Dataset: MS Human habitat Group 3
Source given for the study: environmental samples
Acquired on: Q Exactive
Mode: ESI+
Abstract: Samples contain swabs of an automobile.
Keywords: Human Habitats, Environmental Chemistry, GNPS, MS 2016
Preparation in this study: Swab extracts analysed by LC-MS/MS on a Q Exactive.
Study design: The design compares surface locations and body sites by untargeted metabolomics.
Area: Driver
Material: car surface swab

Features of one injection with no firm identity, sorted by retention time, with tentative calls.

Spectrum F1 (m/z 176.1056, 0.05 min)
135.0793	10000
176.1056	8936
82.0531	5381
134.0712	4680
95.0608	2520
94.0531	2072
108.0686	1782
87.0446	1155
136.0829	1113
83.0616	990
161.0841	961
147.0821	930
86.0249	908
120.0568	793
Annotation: Ion formula probably C9H15NNaO+. This ion alone may not settle the call.

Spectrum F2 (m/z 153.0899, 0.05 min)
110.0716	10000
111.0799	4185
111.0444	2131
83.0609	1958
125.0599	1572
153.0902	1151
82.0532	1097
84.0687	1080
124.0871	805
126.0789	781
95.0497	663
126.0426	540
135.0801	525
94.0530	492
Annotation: Ion formula probably C9H13O2+.

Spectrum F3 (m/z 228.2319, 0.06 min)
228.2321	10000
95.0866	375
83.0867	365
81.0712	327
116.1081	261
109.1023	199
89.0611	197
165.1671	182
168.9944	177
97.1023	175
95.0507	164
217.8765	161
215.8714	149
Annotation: Ion formula probably C14H30NO+.

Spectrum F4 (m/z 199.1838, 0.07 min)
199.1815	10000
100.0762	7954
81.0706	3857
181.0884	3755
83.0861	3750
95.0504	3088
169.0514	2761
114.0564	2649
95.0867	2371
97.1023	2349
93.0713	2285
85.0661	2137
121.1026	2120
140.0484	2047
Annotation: Unassigned.

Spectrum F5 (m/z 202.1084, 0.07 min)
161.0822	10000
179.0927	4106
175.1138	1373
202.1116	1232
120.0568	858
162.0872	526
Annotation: The ion is C10H12N5+. A better scan would help confirm this.
Peak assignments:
- m/z 161.0822 C8H9N4+

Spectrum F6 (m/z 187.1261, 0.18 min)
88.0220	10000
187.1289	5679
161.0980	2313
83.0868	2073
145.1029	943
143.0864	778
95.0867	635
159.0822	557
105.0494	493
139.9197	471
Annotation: Candidate ion formulas, none certain: C9H19N2S+ (29% of fragment height).

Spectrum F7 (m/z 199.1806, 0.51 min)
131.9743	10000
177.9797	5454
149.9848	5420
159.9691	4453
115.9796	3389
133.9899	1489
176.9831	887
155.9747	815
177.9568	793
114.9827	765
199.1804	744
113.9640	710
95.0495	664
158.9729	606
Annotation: Reads as inorganic or metal-containing ion. A better scan would help confirm this.

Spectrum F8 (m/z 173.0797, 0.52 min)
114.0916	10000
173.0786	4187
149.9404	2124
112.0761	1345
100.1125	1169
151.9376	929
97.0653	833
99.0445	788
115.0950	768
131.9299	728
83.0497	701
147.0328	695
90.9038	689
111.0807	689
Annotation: Low-mass fragments fit 112.0761 C6H10NO+, 111.0807 C7H11O+, 99.0445 C5H7O2+, 97.0653 C6H9O+, 83.0497 C5H7O+.

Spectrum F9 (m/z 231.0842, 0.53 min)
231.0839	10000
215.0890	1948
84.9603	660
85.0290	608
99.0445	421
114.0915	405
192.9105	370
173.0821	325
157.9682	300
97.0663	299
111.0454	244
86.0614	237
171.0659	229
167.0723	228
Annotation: C8H16NaO6+; most likely C8H16O6 as [M+Na]+. No structure assigned.

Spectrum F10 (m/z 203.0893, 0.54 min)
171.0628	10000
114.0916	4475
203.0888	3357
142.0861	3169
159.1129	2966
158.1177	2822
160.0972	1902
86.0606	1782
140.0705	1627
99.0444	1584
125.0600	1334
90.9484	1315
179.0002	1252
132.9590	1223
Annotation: Ion formula probably C7H16NaO5+. This spectrum alone may not be enough to confirm it.

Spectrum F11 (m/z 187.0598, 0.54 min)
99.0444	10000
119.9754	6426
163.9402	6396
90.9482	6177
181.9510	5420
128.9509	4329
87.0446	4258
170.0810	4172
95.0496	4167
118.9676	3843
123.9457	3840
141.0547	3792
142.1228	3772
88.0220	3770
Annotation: The ion is C8H11O5+. This ion alone may not settle the call. Some main peaks are unassigned, so the spectrum may be mixed.

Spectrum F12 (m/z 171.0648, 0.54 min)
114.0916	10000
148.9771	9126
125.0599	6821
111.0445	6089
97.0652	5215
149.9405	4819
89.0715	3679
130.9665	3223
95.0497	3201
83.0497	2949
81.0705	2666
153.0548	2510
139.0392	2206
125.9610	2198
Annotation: The ion is C8H11O4+. May be an in-source fragment.

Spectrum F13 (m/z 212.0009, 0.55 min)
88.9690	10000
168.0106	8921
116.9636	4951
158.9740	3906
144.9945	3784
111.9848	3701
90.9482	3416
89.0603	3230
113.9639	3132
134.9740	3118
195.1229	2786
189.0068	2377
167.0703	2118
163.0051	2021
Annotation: Reads as iron adduct ion (FeC7H10NO3+).

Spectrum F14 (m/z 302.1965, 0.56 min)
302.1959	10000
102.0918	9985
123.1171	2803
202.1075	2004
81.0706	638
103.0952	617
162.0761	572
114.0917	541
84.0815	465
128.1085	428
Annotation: Tentatively CC1(C)CC(OC(=O)CCC(=O)O)CC(C)(C)N1CCO or a related isomer (C15H27NO5, [M+H]+).
Chance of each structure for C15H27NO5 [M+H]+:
- CC1(C)CC(O)CC(C)(C)N1CCOC(=O)CCC(=O)O (0.30)
- CC1(C)CC(OC(=O)CCC(=O)O)CC(C)(C)N1CCO (0.30)
- none of these (0.40)
Peak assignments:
- m/z 302.1959 precursor
- m/z 202.1075 C9H16NO4+
- m/z 162.0761 C6H12NO4+
- m/z 123.1171 C9H15+
- m/z 114.0917 C6H12NO+
- m/z 102.0918 C5H12NO+
- m/z 84.0815 C5H10N+
- m/z 81.0706 C6H9+

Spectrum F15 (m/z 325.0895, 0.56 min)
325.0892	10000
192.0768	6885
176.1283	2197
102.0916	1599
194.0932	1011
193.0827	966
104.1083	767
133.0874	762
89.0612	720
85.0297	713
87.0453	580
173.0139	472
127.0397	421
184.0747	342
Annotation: Tentatively Methoxybenzenediol + O-Hex, COc1cc(O)ccc1OC1OC(CO)C(O)C(O)C1O or a related isomer (C13H18O8, [M+Na]+). A better scan would help confirm this.
Chance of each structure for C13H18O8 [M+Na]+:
- salirepin, OCc1cc(O)ccc1OC1OC(CO)C(O)C(O)C1O (0.08)
- Methoxybenzenediol + O-Hex, COc1cc(O)ccc1OC1OC(CO)C(O)C(O)C1O (0.07)
- Tachioside, COc1cc(OC2OC(CO)C(O)C(O)C2O)ccc1O (0.04)
- COc1cc(O)cc(OC2OC(CO)C(O)C(O)C2O)c1 (0.03)
- none of these (0.78)
Peak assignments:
- m/z 325.0892 precursor
- m/z 194.0932 C11H14O3+•
- m/z 127.0397 C6H7O3+
